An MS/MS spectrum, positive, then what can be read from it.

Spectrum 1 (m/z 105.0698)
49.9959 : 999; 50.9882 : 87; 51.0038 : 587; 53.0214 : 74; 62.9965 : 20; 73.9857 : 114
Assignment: Composition C8H9+; not identified further. A better scan would help confirm this. Much of the strong signal is not assigned to this ion. Eluted at 86 s.

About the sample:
Species: Antarctic bacteria
MS platform: Agilent QTOF
Study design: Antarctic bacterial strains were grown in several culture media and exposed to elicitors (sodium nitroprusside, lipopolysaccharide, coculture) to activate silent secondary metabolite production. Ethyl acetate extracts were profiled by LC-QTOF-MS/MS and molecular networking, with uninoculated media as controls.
Medium: IMA
Project: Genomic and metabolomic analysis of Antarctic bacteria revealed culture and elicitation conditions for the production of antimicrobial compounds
